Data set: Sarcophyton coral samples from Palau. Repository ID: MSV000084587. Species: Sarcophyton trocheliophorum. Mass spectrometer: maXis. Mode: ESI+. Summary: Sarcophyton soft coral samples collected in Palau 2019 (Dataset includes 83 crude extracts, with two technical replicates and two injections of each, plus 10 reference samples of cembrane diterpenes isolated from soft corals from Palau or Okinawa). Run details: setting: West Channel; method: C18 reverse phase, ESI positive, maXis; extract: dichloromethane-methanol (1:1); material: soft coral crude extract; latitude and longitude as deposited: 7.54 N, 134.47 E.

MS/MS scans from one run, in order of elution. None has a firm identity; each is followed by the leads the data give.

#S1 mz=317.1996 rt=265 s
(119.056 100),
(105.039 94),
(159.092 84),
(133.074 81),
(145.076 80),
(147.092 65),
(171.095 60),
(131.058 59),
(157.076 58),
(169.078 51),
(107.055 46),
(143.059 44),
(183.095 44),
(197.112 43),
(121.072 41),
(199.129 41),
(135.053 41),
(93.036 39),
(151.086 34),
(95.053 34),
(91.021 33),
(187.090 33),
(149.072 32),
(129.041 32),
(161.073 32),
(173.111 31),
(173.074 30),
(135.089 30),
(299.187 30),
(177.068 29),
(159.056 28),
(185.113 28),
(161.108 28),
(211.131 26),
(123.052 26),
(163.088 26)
Fragments with one fitting formula: 157.076 C10H9N2+, 145.076 C9H9N2+. No confident formula. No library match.

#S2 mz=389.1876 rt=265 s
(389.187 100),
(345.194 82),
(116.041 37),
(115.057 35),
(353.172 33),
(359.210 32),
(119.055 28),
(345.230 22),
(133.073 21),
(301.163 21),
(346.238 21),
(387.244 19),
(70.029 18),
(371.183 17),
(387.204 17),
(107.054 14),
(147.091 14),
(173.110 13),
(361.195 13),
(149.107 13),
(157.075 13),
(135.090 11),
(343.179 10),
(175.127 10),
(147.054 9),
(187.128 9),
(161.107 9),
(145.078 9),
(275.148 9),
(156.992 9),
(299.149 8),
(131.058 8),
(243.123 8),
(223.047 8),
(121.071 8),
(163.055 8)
Fragments with one fitting formula: 163.055 C13H7+, 161.107 C10H13N2+, 149.107 C9H13N2+, 70.029 C3H4NO+. No confident formula. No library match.

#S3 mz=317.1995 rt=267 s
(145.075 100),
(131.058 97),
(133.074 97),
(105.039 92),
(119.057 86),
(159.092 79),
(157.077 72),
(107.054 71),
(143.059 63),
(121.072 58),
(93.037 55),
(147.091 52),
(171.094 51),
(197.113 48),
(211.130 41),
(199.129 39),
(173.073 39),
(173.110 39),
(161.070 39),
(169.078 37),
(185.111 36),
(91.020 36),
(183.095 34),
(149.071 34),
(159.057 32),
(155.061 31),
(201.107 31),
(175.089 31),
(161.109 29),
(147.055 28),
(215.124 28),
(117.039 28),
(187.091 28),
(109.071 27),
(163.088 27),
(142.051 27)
No confident formula. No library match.

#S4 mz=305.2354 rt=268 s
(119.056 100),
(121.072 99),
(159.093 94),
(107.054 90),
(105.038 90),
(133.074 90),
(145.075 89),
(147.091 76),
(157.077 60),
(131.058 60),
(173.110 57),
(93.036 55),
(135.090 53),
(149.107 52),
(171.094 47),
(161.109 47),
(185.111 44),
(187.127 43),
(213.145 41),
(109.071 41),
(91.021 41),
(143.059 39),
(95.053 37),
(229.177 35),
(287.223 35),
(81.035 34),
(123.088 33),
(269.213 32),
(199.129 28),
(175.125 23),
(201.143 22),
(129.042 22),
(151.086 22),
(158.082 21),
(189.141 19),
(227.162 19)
Neutral losses: H2O to 287.223, 2 H2O to 269.213. Fragments with one fitting formula: 149.107 C9H13N2+. No confident formula. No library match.

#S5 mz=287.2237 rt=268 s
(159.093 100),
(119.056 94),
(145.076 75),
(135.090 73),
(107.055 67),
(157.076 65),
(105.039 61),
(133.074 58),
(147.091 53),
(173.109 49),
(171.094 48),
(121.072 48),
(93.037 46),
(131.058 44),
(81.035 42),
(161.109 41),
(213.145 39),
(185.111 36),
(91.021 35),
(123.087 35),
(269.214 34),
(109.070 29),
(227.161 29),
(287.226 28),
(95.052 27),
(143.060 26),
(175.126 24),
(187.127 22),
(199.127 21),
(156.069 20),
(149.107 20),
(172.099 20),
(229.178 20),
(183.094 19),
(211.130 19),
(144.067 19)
Neutral losses: H2O to 269.214. Fragments with one fitting formula: 157.076 C10H9N2+, 149.107 C9H13N2+, 145.076 C9H9N2+, 143.060 C9H7N2+. No confident formula. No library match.

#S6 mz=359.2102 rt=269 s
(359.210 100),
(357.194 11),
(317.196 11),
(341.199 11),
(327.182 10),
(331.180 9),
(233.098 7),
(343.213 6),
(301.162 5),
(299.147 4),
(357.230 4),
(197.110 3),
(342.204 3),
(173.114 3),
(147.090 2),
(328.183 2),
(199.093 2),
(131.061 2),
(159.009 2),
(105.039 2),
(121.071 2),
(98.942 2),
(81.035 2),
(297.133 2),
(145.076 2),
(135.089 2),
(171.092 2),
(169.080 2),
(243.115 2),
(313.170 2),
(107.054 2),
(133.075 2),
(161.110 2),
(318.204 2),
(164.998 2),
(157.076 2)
Neutral losses: H2O to 341.199, CH4O to 327.182. Fragments with one fitting formula: 171.092 C11H11N2+, 157.076 C10H9N2+, 145.076 C9H9N2+, 131.061 C8H7N2+. No confident formula. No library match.

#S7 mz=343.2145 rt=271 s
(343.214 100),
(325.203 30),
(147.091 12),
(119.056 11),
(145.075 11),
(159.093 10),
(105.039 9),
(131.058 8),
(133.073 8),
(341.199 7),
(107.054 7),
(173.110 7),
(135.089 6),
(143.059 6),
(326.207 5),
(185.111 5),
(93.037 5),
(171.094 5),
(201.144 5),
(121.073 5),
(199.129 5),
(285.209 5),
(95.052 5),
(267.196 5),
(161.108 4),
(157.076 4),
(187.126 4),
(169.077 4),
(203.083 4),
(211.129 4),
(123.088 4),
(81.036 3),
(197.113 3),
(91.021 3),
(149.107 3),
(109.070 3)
Neutral losses: H2O to 325.203. Fragments with one fitting formula: 157.076 C10H9N2+, 149.107 C9H13N2+, 145.075 C9H9N2+. No confident formula. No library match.

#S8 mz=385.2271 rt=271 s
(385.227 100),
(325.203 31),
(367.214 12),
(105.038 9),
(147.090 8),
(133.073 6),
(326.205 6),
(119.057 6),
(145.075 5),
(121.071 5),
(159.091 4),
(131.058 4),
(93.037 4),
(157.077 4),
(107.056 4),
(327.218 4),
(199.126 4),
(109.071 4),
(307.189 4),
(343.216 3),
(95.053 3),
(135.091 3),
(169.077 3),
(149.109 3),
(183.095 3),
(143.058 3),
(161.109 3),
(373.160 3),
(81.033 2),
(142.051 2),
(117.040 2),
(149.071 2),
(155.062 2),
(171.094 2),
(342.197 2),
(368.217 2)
Neutral losses: C2H2O to 343.216. Fragments with one fitting formula: 81.033 C5H5O+. No confident formula. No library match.

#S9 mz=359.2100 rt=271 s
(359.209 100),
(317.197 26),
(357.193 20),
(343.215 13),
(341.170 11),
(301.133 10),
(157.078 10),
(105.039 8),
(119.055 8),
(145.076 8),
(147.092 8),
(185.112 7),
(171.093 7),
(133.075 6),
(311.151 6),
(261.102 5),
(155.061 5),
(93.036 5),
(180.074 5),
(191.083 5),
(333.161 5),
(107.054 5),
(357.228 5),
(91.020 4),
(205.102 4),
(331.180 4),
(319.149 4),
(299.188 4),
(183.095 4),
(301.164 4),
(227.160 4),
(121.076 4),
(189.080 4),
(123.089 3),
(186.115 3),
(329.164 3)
Neutral losses: C2H4O2 to 299.188. Fragments with one fitting formula: 155.061 C10H7N2+, 145.076 C9H9N2+. No confident formula. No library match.

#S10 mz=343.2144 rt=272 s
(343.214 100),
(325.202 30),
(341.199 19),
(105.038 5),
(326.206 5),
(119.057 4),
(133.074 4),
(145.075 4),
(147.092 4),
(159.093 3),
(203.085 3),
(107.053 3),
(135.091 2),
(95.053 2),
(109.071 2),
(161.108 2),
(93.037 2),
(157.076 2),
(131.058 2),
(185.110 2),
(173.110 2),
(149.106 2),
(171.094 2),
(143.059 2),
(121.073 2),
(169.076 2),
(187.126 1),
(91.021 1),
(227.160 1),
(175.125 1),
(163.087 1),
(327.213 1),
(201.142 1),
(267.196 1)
Neutral losses: H2O to 325.202. Fragments with one fitting formula: 161.108 C10H13N2+, 157.076 C10H9N2+. No confident formula. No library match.

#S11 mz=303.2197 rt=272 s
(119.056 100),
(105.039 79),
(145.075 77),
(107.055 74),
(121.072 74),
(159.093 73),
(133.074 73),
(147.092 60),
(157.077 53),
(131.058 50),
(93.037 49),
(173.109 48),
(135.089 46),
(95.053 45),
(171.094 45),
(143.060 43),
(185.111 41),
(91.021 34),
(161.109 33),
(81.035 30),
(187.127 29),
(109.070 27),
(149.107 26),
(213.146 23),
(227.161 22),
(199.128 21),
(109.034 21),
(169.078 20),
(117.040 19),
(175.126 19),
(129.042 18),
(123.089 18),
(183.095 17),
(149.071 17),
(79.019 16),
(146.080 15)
Fragments with one fitting formula: 149.107 C9H13N2+. No confident formula. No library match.

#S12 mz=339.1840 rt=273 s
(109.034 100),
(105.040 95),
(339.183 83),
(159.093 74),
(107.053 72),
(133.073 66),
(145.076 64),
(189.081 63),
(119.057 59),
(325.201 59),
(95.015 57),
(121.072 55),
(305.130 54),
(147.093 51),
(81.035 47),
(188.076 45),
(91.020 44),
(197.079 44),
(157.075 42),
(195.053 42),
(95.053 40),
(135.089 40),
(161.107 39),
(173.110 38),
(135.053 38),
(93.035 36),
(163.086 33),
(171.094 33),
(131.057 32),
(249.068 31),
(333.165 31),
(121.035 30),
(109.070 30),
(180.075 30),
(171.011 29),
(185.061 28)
Fragments with one fitting formula: 161.107 C10H13N2+, 145.076 C9H9N2+. No confident formula. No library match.

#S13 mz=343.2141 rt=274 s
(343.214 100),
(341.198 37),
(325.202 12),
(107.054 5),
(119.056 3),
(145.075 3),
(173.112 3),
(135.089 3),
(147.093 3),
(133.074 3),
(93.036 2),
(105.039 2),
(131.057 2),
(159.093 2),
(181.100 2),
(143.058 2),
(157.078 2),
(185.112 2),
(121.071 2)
Neutral losses: H2O to 325.202. Tentative formulas, best first: C19H27N4O2+, score 0.12. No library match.

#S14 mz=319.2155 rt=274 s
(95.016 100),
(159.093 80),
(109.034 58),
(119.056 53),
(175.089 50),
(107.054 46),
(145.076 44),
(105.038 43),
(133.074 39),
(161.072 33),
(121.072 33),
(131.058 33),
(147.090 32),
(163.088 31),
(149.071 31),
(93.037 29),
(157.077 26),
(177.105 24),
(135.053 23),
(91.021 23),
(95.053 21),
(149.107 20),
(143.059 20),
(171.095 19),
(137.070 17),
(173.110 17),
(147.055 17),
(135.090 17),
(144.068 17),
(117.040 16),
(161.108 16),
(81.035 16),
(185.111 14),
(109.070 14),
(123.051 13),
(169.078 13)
Fragments with one fitting formula: 161.108 C10H13N2+, 149.107 C9H13N2+, 145.076 C9H9N2+. No confident formula. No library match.

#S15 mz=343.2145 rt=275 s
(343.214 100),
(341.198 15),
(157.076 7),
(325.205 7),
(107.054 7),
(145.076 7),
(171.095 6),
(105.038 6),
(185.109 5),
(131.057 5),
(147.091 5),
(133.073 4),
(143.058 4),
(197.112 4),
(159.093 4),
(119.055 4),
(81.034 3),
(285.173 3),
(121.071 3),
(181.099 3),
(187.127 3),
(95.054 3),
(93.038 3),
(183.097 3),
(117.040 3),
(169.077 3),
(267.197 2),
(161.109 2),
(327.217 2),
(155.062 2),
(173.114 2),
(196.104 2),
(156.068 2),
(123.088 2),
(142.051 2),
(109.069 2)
Fragments with one fitting formula: 157.076 C10H9N2+, 145.076 C9H9N2+, 81.034 C5H5O+. No confident formula. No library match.
